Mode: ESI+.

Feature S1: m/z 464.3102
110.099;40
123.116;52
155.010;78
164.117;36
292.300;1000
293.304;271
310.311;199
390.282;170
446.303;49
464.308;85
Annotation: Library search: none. Ranked ion formulas (unconfirmed): C25H42N3O5+, score 0.18. RT = 6.1 min

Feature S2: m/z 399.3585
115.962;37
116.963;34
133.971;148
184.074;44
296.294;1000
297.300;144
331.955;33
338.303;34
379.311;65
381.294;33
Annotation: Likely pendecamaine, CCCCCCCCCCCCCCCC(=O)NCCC[N+](C)(C)CC(=O)[O-] or a close isomer (C23H46N2O3, [M+H]+). (p = 0.70). RT = 5.8 min.
Candidates for C23H46N2O3 [M+H]+, with the chance of each: pendecamaine, CCCCCCCCCCCCCCCC(=O)NCCC[N+](C)(C)CC(=O)[O-] (70%); other (30%)
Fragment ions: m/z 296.294 C19H38NO+ loss of C4H9NO2

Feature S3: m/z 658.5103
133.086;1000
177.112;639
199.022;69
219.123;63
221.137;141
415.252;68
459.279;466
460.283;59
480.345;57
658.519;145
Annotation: C33H72NO11+; most likely C33H68O11 as [M+NH4]+. No structure assigned. (p = 0.88). RT = 6.8 min.
Candidates for C33H68O11 [M+NH4]+, with the chance of each: CCCCCCCCCCCC(C)OCCOCCOCCOCCOCCOCCOCCOCCOCCOCCO (13%); C13-Alcohol-10-ethoxylate, CCCCCCCCCCCCCOCCOCCOCCOCCOCCOCCOCCOCCOCCOCCO (11%); other (76%)
Fragment ions: m/z 133.086 C6H13O3+; m/z 177.112 C8H17O4+; m/z 219.123 C10H19O5+; m/z 221.137 C10H21O5+; m/z 459.279 C20H43O11+ loss of C13H29N

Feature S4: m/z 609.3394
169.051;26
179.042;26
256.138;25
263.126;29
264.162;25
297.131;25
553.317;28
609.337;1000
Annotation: Tentative composition C34H50NaO8+. This scan alone may not settle the call. RT = 6.9 min

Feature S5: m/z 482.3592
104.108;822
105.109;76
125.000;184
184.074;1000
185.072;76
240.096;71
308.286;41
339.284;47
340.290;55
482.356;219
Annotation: Likely the lipid LPC O-16:0 (C24H52NO6P, [M+H]+). This scan alone may not settle the call. (p = 0.85). RT = 6.0 min.
Fragment ions: m/z 125.000 C2H6O4P+; m/z 184.074 C5H15NO4P+; m/z 482.356 C24H53NO6P+ (precursor)

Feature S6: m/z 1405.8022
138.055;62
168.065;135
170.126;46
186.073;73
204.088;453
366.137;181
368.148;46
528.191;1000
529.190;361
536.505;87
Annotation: Tentative composition C66H121N2O29+. Much of the strong signal is not assigned to this ion. RT = 7.5 min

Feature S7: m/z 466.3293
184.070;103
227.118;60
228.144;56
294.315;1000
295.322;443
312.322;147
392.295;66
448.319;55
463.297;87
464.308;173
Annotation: Tentative composition C23H49NO6P+. This spectrum alone may not be enough to confirm it. (p = 0.73). RT = 6.4 min.
Fragment ions: m/z 294.315 C20H40N+ loss of C3H9O6P; m/z 448.319 C23H47NO5P+ loss of H2O

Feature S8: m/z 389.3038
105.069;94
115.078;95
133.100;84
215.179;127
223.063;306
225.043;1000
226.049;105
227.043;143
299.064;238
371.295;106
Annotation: Likely siloxane background ion. (p = 0.95). RT = 6.4 min

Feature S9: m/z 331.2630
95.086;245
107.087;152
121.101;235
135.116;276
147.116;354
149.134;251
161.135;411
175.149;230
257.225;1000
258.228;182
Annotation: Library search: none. Formula: undetermined. Fragments with one fitting formula: 135.116 C10H15+, 121.101 C9H13+, 95.086 C7H11+. RT = 5.8 min

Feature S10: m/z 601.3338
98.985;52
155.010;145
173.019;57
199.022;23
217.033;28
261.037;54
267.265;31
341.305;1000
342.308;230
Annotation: Likely the lipid LPI 18:0 (C27H53O12P, [M+H]+). (p = 0.78). RT = 6.4 min.
Fragment ions: m/z 98.985 H4O4P+; m/z 155.010 C3H8O5P+; m/z 261.037 C6H14O9P+; m/z 341.305 C21H41O3+

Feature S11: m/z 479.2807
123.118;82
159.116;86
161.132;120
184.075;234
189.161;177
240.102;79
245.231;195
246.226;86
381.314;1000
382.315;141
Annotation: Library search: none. Formula: undetermined. RT = 6.1 min

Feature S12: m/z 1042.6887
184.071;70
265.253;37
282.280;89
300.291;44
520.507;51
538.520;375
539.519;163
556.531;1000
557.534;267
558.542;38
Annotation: Tentative composition C52H100NO19+. Much of the strong signal is not assigned to this ion. RT = 7.7 min

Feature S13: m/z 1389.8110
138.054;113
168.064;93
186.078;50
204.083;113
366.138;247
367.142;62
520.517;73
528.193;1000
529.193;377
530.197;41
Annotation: The ion is C66H121N2O28+. Much of the strong signal is not assigned to this ion. RT = 7.7 min

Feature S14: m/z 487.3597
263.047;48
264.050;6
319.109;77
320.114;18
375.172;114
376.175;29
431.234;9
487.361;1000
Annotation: Tentative composition C25H52NaO7+. Another ion of the same compound would help confirm this. RT = 6.8 min

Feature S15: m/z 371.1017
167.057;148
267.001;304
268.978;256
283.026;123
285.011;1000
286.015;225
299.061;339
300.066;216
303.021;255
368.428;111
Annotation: Likely siloxane background ion. (p = 0.95). RT = 7.6 min

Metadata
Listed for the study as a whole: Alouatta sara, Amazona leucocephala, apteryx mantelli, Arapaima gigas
Mass spectrometer: maXis
Extract: methanol (100%)
Material: gall bladder
Method: positive ESI, C18, maXis qTOF
Order: charadriiformes
Study: BileAcid - AnimalExtracts 88 positive
